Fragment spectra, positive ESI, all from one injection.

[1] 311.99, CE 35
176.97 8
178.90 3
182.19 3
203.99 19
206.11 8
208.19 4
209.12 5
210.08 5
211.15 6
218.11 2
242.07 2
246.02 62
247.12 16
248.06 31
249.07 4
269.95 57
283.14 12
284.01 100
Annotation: Reads as inorganic or metal-containing ion. A better scan would help confirm this. Estimated probability 0.78. Retention time: 51 s.

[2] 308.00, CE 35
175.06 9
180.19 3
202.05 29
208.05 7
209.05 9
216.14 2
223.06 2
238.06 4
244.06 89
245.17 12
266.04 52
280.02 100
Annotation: Reads as inorganic or metal-containing ion. A better scan would help confirm this. Estimated probability 0.78. Retention time: 50 s.

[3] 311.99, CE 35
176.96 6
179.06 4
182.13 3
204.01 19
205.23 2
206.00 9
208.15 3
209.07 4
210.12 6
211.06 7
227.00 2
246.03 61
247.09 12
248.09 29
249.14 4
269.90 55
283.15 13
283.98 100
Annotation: Reads as inorganic or metal-containing ion. A better scan would help confirm this. Estimated probability 0.78. Retention time: 65 s.

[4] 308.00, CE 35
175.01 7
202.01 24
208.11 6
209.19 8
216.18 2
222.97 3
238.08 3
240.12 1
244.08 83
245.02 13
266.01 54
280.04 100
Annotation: Reads as inorganic or metal-containing ion. A better scan would help confirm this. Estimated probability 0.78. Retention time: 55 s.

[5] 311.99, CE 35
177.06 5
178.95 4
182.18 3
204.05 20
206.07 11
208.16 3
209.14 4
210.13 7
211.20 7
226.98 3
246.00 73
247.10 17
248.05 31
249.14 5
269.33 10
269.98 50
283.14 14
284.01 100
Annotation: Reads as inorganic or metal-containing ion. A better scan would help confirm this. Estimated probability 0.78. Retention time: 57 s.

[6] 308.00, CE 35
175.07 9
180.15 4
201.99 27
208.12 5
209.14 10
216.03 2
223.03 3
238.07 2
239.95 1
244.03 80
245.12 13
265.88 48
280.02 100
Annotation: Reads as inorganic or metal-containing ion. A better scan would help confirm this. Estimated probability 0.78. Retention time: 61 s.

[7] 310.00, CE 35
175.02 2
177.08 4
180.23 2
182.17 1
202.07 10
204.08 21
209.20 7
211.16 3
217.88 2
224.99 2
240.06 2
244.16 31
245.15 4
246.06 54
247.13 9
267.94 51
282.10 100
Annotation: Reads as inorganic or metal-containing ion. A better scan would help confirm this. Estimated probability 0.78. Retention time: 61 s.

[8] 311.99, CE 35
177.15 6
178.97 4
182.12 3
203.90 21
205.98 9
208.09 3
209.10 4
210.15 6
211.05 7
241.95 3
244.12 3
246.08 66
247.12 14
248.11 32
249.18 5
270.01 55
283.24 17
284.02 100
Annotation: Reads as inorganic or metal-containing ion. A better scan would help confirm this. Estimated probability 0.78. Retention time: 62 s.

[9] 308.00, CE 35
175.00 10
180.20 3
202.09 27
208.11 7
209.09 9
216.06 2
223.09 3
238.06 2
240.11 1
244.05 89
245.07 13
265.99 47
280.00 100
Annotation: Reads as inorganic or metal-containing ion. A better scan would help confirm this. Estimated probability 0.78. Retention time: 52 s.

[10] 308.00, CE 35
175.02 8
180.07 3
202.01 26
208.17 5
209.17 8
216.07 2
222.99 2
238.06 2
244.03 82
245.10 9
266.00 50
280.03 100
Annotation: Reads as inorganic or metal-containing ion. A better scan would help confirm this. Estimated probability 0.78. Retention time: 53 s.

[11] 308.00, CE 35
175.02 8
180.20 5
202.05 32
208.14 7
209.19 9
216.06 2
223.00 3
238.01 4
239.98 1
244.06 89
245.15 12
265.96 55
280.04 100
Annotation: Reads as inorganic or metal-containing ion. A better scan would help confirm this. Estimated probability 0.78. Retention time: 59 s.

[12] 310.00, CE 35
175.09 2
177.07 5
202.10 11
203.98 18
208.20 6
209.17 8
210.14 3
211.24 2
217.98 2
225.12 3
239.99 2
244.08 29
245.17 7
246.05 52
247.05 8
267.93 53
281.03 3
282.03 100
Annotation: Reads as inorganic or metal-containing ion. A better scan would help confirm this. Estimated probability 0.78. Retention time: 66 s.

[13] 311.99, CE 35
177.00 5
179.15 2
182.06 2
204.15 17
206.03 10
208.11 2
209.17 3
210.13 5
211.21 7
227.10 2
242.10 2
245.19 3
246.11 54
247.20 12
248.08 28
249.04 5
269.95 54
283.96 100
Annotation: Reads as inorganic or metal-containing ion. A better scan would help confirm this. Estimated probability 0.78. Retention time: 54 s.

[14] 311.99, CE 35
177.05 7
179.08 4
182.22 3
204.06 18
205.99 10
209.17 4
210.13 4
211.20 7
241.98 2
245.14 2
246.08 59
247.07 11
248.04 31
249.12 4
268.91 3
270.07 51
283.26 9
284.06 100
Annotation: Reads as inorganic or metal-containing ion. A better scan would help confirm this. Estimated probability 0.78. Retention time: 58 s.

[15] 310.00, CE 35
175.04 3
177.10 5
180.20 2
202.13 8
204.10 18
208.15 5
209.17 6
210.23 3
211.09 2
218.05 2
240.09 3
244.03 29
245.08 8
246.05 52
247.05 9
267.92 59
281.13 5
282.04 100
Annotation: Reads as inorganic or metal-containing ion. A better scan would help confirm this. Estimated probability 0.78. Retention time: 50 s.

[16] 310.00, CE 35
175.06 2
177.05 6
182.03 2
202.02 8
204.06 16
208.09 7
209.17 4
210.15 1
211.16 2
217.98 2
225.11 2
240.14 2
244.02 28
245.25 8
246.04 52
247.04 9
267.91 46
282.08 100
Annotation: Reads as inorganic or metal-containing ion. A better scan would help confirm this. Estimated probability 0.78. Retention time: 55 s.

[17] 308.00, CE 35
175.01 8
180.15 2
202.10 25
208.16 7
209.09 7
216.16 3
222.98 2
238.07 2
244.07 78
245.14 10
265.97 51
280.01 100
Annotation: Reads as inorganic or metal-containing ion. A better scan would help confirm this. Estimated probability 0.78. Retention time: 62 s.

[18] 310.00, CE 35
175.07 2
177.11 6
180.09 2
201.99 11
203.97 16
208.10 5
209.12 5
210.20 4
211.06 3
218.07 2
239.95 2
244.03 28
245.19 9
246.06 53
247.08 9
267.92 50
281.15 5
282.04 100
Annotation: Reads as inorganic or metal-containing ion. A better scan would help confirm this. Estimated probability 0.78. Retention time: 58 s.

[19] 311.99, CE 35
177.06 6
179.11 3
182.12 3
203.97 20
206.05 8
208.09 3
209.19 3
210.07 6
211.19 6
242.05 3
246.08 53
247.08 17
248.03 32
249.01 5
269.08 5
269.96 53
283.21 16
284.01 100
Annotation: Reads as inorganic or metal-containing ion. A better scan would help confirm this. Estimated probability 0.78. Retention time: 60 s.

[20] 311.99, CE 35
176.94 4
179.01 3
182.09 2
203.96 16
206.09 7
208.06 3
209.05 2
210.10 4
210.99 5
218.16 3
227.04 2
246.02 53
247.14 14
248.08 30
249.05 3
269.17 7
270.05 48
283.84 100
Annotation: Reads as inorganic or metal-containing ion. A better scan would help confirm this. Estimated probability 0.78. Retention time: 63 s.

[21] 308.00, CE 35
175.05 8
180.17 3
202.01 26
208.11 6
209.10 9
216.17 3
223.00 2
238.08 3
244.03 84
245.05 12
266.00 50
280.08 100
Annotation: Reads as inorganic or metal-containing ion. A better scan would help confirm this. Estimated probability 0.78. Retention time: 64 s.

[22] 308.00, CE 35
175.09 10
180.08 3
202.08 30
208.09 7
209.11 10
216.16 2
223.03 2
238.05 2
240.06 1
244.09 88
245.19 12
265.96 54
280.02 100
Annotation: Reads as inorganic or metal-containing ion. A better scan would help confirm this. Estimated probability 0.78. Retention time: 66 s.

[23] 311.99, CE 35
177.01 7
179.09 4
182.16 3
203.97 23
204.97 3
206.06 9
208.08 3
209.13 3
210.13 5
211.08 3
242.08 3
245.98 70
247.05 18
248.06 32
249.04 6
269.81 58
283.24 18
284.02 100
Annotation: Reads as inorganic or metal-containing ion. A better scan would help confirm this. Estimated probability 0.78. Retention time: 53 s.

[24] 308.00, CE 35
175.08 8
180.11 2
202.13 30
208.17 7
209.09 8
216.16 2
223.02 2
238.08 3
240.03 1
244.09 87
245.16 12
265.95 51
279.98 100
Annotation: Reads as inorganic or metal-containing ion. A better scan would help confirm this. Estimated probability 0.78. Retention time: 58 s.

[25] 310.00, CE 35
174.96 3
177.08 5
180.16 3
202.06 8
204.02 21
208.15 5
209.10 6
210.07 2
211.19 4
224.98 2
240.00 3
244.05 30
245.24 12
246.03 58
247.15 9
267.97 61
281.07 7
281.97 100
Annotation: Reads as inorganic or metal-containing ion. A better scan would help confirm this. Estimated probability 0.78. Retention time: 63 s.

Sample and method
Study organism: Brassica oleracea var. capitata
Mass spectrometer: LTQ-FT (Thermo Fisher Scientific)
Run details: cultivar: Teruyoshi; tissue: leaf; organism: Brassica oleracea var. capitata
Dataset: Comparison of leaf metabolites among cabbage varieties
